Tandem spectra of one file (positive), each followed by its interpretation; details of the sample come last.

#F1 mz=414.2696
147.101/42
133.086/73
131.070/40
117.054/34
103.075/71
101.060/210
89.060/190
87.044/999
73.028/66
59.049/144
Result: Ion C18H40NO9+, likely [M+NH4]+ of C18H36O9; structure open. Elutes at 172 s.
Peak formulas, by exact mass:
  59.049 = C3H7O+
  73.028 = C3H5O2+
  87.044 = C4H7O2+
  89.060 = C4H9O2+
  101.060 = C5H9O2+
  103.075 = C5H11O2+
  133.086 = C6H13O3+
  147.101 = C7H15O3+
Possible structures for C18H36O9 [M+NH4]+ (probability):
  0.47 CCOC(=O)CCOCCOCCOCCOCCOCCOCCOC
  0.07 CCOCCOCCOCCOCCOCCOCCOCCC(=O)OC
  0.46 something else

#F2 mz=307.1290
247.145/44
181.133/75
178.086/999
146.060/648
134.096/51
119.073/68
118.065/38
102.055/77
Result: Ion C15H19N2O5+, likely [M+H]+ of C15H18N2O5; structure open. Elutes at 173 s.
Peak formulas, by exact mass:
  102.055 = C4H8NO2+
  134.096 = C9H12N+
  146.060 = C9H8NO+
  178.086 = C10H12NO2+

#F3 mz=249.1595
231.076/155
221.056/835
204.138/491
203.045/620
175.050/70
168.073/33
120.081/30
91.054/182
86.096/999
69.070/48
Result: Tentative composition C14H21N2O2+. This ion alone may not settle the call. Elutes at 177 s.
Peak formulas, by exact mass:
  69.070 = C5H9+
  86.096 = C5H12N+
  91.054 = C7H7+
  204.138 = C13H18NO+ (loss of CH3NO)

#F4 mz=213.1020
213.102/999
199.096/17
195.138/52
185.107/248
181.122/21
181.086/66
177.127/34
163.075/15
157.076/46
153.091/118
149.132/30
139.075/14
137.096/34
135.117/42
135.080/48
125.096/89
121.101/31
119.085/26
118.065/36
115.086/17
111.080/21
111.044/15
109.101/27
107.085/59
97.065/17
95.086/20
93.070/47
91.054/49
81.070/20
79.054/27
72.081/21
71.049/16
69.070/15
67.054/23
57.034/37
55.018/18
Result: Tentative composition C13H13N2O+. This ion alone may not settle the call. Elutes at 182 s.

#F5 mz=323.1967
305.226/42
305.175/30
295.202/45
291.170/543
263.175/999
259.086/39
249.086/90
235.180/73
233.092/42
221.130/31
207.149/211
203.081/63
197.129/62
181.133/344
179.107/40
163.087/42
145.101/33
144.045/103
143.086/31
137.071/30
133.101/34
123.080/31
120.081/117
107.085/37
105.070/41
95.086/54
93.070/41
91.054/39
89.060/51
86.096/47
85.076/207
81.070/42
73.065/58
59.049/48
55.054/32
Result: Losses from the precursor: CH4O to 291.170, C2H4O2 to 263.175. Formula candidates: C17H27N2O4+ 0.55. Assuming C17H27N2O4+: peaks explained: 295.202 C16H27N2O3+, 291.170 C16H23N2O3+, 263.175 C15H23N2O2+, 235.180 C14H23N2O+, 207.149 C12H19N2O+, 197.129 C10H17N2O2+, 181.133 C10H17N2O+, 163.087 C9H11N2O+, 144.045 C9H6NO+, 120.081 C8H10N+, 105.070 C8H9+, 95.086 C7H11+, 93.070 C7H9+, 86.096 C5H12N+, 85.076 C4H9N2+, 81.070 C6H9+, 73.065 C4H9O+, 59.049 C3H7O+. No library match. Elutes at 182 s.

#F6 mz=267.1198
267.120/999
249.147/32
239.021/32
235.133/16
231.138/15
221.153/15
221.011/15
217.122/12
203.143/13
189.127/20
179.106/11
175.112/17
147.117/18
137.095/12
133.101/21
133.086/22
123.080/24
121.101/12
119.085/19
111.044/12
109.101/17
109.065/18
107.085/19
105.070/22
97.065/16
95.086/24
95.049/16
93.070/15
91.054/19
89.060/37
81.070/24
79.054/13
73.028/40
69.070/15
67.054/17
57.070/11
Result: Fragments with one fitting formula: 133.086 C6H13O3+, 109.101 C8H13+, 107.085 C8H11+, 105.070 C8H9+, 97.065 C6H9O+, 95.086 C7H11+, 93.070 C7H9+, 91.054 C7H7+, 89.060 C4H9O2+, 81.070 C6H9+, 79.054 C6H7+, 73.028 C3H5O2+, 69.070 C5H9+, 67.054 C5H7+, 57.070 C4H9+. Often a marker: 133.086 (polyethylene glycol unit), 91.054 (benzyl or tropylium), 89.060 (polyethylene glycol unit); isomers are possible. No confident formula. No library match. Elutes at 184 s.

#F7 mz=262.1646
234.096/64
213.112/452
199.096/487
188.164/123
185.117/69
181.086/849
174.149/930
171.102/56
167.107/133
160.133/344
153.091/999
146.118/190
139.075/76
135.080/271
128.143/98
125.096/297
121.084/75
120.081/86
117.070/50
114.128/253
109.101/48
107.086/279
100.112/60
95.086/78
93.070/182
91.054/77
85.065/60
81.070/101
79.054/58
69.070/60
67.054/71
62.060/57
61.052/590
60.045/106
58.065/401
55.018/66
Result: Tentative composition C12H24NO5+. Elutes at 185 s.
Peak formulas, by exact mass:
  55.018 = C3H3O+
  58.065 = C3H8N+
  60.045 = C2H6NO+
  62.060 = C2H8NO+
  67.054 = C5H7+
  69.070 = C5H9+
  79.054 = C6H7+
  81.070 = C6H9+
  85.065 = C5H9O+
  91.054 = C7H7+
  93.070 = C7H9+
  95.086 = C7H11+
  100.112 = C6H14N+
  107.086 = C8H11+
  109.101 = C8H13+
  114.128 = C7H16N+
  117.070 = C9H9+
  120.081 = C8H10N+
  125.096 = C8H13O+
  128.143 = C8H18N+
  135.080 = C9H11O+
  139.075 = C8H11O2+
  146.118 = C7H16NO2+
  153.091 = C9H13O2+
  160.133 = C8H18NO2+
  167.107 = C10H15O2+ (loss of C2H9NO3)
  171.102 = C9H15O3+ (loss of C3H9NO2)
  174.149 = C9H20NO2+ (loss of C3H4O3)
  181.086 = C10H13O3+ (loss of C2H11NO2)
  185.117 = C10H17O3+ (loss of C2H7NO2)
  188.164 = C10H22NO2+ (loss of C2H2O3)
  199.096 = C10H15O4+ (loss of C2H9NO)
  213.112 = C11H17O4+ (loss of CH7NO)

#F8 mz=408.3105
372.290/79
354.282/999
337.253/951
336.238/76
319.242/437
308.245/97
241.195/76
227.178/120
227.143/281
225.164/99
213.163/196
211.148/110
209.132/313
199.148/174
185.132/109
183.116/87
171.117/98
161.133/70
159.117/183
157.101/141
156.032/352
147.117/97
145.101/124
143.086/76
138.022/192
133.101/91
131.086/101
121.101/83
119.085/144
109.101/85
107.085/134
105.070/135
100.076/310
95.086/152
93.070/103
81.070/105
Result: Ion C24H42NO4+, likely [M+H]+ of C24H41NO4; structure open. Likely class: Steroids and steroid derivatives. Elutes at 190 s.
Peak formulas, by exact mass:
  81.070 = C6H9+
  93.070 = C7H9+
  95.086 = C7H11+
  100.076 = C5H10NO+
  105.070 = C8H9+
  107.085 = C8H11+
  109.101 = C8H13+
  119.085 = C9H11+
  131.086 = C10H11+
  133.101 = C10H13+
  143.086 = C11H11+
  145.101 = C11H13+
  147.117 = C11H15+
  157.101 = C12H13+
  159.117 = C12H15+
  161.133 = C12H17+
  171.117 = C13H15+
  183.116 = C14H15+
  185.132 = C14H17+
  199.148 = C15H19+
  209.132 = C16H17+
  211.148 = C16H19+
  213.163 = C16H21+
  319.242 = C24H31+ (loss of H11NO4)
  337.253 = C24H33O+ (loss of H9NO3)
  372.290 = C24H38NO2+ (loss of 2 H2O)
Possible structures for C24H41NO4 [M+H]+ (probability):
  0.45 CC(CCC(N)=O)C1CCC2C3C(O)CC4CC(O)CCC4(C)C3CC(O)C12C
  0.05 CC(CCC(=O)O)C1CCC2C3C(O)CC4CC(N)CCC4(C)C3CC(O)C12C
  0.50 something else

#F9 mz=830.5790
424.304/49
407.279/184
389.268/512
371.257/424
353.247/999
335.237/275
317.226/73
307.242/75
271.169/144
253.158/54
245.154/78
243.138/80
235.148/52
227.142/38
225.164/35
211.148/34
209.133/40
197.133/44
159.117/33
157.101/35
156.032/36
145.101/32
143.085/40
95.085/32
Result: Ion C48H80NO10+, likely [2M+NH4]+ of C24H38O5; structure open. This ion alone may not settle the call. Elutes at 193 s.
Peak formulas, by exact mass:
  197.133 = C15H17+
  209.133 = C16H17+
  235.148 = C18H19+
  243.138 = C16H19O2+
  245.154 = C16H21O2+
  253.158 = C18H21O+
  271.169 = C18H23O2+
  307.242 = C23H31+
  317.226 = C24H29+
  335.237 = C24H31O+
  353.247 = C24H33O2+
  371.257 = C24H35O3+
  389.268 = C24H37O4+
  407.279 = C24H39O5+
  424.304 = C24H42NO5+

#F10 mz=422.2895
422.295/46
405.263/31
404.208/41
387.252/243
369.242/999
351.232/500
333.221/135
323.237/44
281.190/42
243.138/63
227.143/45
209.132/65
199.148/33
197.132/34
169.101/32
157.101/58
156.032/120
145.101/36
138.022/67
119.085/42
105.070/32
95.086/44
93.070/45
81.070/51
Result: Tentative composition C24H40NO5+. Elutes at 193 s.
Peak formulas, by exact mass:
  81.070 = C6H9+
  93.070 = C7H9+
  95.086 = C7H11+
  119.085 = C9H11+
  157.101 = C12H13+
  209.132 = C16H17+
  227.143 = C16H19O+
  323.237 = C23H31O+ (loss of CH9NO4)
  333.221 = C24H29O+ (loss of H11NO4)
  351.232 = C24H31O2+ (loss of H9NO3)
  369.242 = C24H33O3+ (loss of 2 H2O + NH3)
  387.252 = C24H35O4+ (loss of H2O + NH3)
  422.295 = C24H40NO5+ precursor
Possible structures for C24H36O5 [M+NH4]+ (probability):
  0.24 12alpha-hydroxy-3,7-diketocholanic acid, CC(CCC(=O)O)C1CCC2C3C(=O)CC4CC(=O)CCC4(C)C3CC(O)C12C
  0.04 CC(CCC(=O)O)C1CCC2C3CC(=O)C4CC(=O)CCC4(C)C3CC(O)C12C
  0.72 something else

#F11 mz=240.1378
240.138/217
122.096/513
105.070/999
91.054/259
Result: Likely 2-phenyl-N-(2-phenylethyl)acetamide, O=C(Cc1ccccc1)NCCc1ccccc1 (C16H17NO, [M+H]+). Likely class: Benzene and substituted derivatives. Elutes at 194 s.
Peak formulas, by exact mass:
  91.054 = C7H7+ benzyl/tropylium
  105.070 = C8H9+ (*CCc1ccccc1)
  122.096 = C8H12N+ (*NCCc1ccccc1)
  240.138 = C16H18NO+ precursor
Possible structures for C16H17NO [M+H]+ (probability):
  0.72 2-phenyl-N-(2-phenylethyl)acetamide, O=C(Cc1ccccc1)NCCc1ccccc1
  0.28 something else

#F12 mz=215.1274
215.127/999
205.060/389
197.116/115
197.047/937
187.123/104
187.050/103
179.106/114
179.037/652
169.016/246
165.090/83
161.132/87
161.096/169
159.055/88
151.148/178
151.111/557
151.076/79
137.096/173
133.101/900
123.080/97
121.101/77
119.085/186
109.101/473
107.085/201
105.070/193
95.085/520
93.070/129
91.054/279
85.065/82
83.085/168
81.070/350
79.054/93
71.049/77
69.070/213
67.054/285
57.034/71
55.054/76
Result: Ion C11H19O4+, likely [M+H]+ of C11H18O4; structure open. A better scan would help confirm this. Elutes at 195 s.
Peak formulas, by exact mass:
  55.054 = C4H7+
  57.034 = C3H5O+
  67.054 = C5H7+
  69.070 = C5H9+
  71.049 = C4H7O+
  79.054 = C6H7+
  81.070 = C6H9+
  83.085 = C6H11+
  85.065 = C5H9O+
  91.054 = C7H7+
  93.070 = C7H9+
  95.085 = C7H11+
  105.070 = C8H9+
  107.085 = C8H11+
  109.101 = C8H13+
  119.085 = C9H11+ (loss of C2H8O4)
  123.080 = C8H11O+ (loss of C3H8O3)
  133.101 = C10H13+ (loss of CH6O4)
  137.096 = C9H13O+ (loss of C2H6O3)
  151.076 = C9H11O2+ (loss of C2H8O2)
  151.111 = C10H15O+ (loss of CH2O2 + H2O)
  161.096 = C11H13O+ (loss of 3 H2O)
  165.090 = C10H13O2+ (loss of CH6O2)
  179.106 = C11H15O2+ (loss of 2 H2O)
  215.127 = C11H19O4+ precursor

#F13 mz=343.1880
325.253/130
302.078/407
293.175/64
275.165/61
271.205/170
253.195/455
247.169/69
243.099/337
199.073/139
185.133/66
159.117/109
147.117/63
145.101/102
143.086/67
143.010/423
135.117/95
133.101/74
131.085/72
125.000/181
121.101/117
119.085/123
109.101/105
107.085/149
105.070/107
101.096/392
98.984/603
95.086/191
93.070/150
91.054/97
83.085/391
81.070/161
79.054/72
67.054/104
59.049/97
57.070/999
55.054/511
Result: Tentatively bis(2-butoxyethyl) 2-hydroxyethyl phosphate, CCCCOCCOP(=O)(OCCO)OCCOCCCC or a related isomer (C14H31O7P, [M+H]+). Elutes at 201 s.
Peak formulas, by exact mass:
  55.054 = C4H7+
  57.070 = C4H9+
  59.049 = C3H7O+
  67.054 = C5H7+
  79.054 = C6H7+
  81.070 = C6H9+
  83.085 = C6H11+
  91.054 = C7H7+
  93.070 = C7H9+
  95.086 = C7H11+
  98.984 = H4O4P+
  101.096 = C6H13O+
  105.070 = C8H9+
  107.085 = C8H11+
  109.101 = C8H13+
  119.085 = C9H11+
  125.000 = C2H6O4P+
  131.085 = C10H11+
  133.101 = C10H13+
  135.117 = C10H15+
  143.010 = C2H8O5P+
  143.086 = C11H11+
  145.101 = C11H13+
  147.117 = C11H15+
  159.117 = C12H15+
  185.133 = C14H17+
  199.073 = C6H16O5P+
  243.099 = C8H20O6P+
Possible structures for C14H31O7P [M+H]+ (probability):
  0.41 bis(2-butoxyethyl) 2-hydroxyethyl phosphate, CCCCOCCOP(=O)(OCCO)OCCOCCCC
  0.06 CCCCOCCOCCOP(=O)(O)OCCOCCCC (in silico)
  0.53 something else

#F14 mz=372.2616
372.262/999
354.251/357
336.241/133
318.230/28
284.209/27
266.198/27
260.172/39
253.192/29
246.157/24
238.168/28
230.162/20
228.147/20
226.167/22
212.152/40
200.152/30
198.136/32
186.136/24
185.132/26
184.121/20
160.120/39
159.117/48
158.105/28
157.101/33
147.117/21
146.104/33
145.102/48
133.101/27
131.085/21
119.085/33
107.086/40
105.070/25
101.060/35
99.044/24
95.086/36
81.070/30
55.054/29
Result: Tentative composition C24H35O3+. What was isolated is the M+1 isotope of that ion. Elutes at 203 s.

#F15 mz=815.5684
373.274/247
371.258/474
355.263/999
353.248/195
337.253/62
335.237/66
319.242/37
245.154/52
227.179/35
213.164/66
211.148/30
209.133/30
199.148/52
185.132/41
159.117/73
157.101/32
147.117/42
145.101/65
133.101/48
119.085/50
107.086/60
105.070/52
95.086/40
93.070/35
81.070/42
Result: Fragments with one fitting formula: 159.117 C12H15+, 145.101 C11H13+, 119.085 C9H11+, 107.086 C8H11+, 105.070 C8H9+. No confident formula. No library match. Elutes at 203 s.

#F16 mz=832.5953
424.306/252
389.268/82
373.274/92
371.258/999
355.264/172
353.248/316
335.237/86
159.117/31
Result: Tentative composition C48H82NO10+. Elutes at 203 s.
Peak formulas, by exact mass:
  335.237 = C24H31O+
  353.248 = C24H33O2+
  355.264 = C24H35O2+
  371.258 = C24H35O3+
  373.274 = C24H37O3+
  389.268 = C24H37O4+
  424.306 = C24H42NO5+

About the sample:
Source given for the study: community of bacterial strains
Mass spectrometer: Q Exactive Plus
Preparation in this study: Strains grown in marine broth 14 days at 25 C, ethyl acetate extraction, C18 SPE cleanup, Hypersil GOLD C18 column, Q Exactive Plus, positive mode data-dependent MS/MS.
Material: bacterial culture ethyl acetate extract
Extract: ethyl acetate
Method: Q Exactive Plus, C18, positive mode
Setting: sponge outer cup
Medium: marine broth
Title: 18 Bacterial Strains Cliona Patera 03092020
